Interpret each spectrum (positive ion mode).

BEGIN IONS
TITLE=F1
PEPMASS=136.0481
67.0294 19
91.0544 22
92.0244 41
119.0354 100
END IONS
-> Ion formula C4H7N3NaO+; adduct and structure open. This ion alone may not settle the call. The spectrum may be mixed. tR 22.8 min. Energy setting: 53.

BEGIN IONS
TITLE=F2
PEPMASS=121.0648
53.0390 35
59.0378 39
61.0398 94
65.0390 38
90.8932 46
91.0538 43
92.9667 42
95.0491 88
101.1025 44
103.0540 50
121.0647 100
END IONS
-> Losses from the precursor: H2O to 103.0540, CH2O to 91.0538. Ion formula C8H9O+; adduct and structure open. tR 23.4 min. Energy setting: 53.

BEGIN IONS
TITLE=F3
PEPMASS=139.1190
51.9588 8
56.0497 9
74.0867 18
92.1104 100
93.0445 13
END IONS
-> Formula: undetermined. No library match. tR 23.5 min. Energy setting: 53.

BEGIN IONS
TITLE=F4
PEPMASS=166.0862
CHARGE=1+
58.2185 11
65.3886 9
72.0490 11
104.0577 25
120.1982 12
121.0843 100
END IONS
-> Tentative composition C9H12NO2+. Much of the strong signal is not assigned to this ion. tR 23.5 min. Energy setting: 53.

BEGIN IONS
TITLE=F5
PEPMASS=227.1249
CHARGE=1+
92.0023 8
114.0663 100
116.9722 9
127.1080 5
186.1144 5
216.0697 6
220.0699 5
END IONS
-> Tentatively Creatinine, CN1CC(=O)NC1=N (C4H7N3O, [2M+H]+). This ion alone may not settle the call. (p = 0.52). tR 23.7 min. Energy setting: 53.

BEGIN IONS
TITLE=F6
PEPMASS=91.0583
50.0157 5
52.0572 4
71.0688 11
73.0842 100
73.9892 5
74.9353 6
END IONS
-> Ion formula C3H8NO2+; adduct and structure open. What was isolated is the M+1 isotope of that ion. The spectrum may be mixed. tR 24.2 min. Energy setting: 53.

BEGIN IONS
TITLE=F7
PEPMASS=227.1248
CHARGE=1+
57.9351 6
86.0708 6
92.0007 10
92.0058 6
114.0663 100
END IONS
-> Ion formula C8H15N6O2+; adduct and structure open. A better scan would help confirm this. (p = 0.97). tR 24.2 min. Energy setting: 53.

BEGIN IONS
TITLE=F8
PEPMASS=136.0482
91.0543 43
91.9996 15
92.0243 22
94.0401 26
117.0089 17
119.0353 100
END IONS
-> Ion formula C4H7N3NaO+; adduct and structure open. This ion alone may not settle the call. The spectrum may be mixed. tR 24.2 min. Energy setting: 53.

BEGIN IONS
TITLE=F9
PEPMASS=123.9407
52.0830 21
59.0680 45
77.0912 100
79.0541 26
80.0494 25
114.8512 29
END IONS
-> Formula: undetermined. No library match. The spectrum may be mixed. tR 24.7 min. Energy setting: 53.

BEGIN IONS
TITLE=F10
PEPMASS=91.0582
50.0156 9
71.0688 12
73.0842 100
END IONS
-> Tentative composition C3H8NO2+. What was isolated is the M+1 isotope of that ion. tR 25.2 min. Energy setting: 53.

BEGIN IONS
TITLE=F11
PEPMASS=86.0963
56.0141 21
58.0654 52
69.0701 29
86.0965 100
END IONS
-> Losses from the precursor: NH3 to 69.0701, C2H4 to 58.0654. Likely formula C5H11N ([M+H]+, ion C5H12N+). (p = 0.76). tR 25.2 min. Energy setting: 53.
Possible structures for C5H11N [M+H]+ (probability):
  2-ethyl-3-methylaziridine, CCC1NC1C, p=6%
  2,2-dimethylazetidine, CC1(C)CCN1, p=4%
  not listed, p=90%

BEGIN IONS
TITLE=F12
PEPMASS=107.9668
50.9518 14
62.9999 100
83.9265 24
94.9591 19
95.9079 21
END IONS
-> Likely inorganic or metal-containing ion. (p = 0.65). tR 25.4 min. Energy setting: 53.

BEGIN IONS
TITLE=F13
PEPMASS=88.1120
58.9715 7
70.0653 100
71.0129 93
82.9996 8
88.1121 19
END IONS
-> Tentative composition C5H14N+. The spectrum may be mixed. tR 25.5 min. Energy setting: 53.

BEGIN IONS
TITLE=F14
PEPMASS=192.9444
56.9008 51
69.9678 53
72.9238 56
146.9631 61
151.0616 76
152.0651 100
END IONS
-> Likely inorganic or metal-containing ion. (p = 0.65). tR 25.8 min. Energy setting: 53.

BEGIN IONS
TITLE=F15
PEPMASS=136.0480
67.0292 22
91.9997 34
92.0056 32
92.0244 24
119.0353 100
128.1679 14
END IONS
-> Ion formula C4H7N3NaO+; adduct and structure open. This ion alone may not settle the call. The spectrum may be mixed. tR 25.9 min. Energy setting: 53.

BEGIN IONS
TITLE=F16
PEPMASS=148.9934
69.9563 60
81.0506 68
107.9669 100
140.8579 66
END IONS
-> Likely inorganic or metal-containing ion. (p = 0.65). tR 26.7 min. Energy setting: 53.

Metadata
Organism: Mus musculus
Mass spectrometer: Thermo Q Exactive Orbitrap
Treatment: vehicle (saline)
Material: duodenum intestinal content
Time: 4 h after injection
This injection: chromatography: HILIC; Merck SeQuant ZIC-HILIC (150 x 2.1 mm, 5 µm); treatment group: Vehicle; sample source: Intestinal content
Dataset: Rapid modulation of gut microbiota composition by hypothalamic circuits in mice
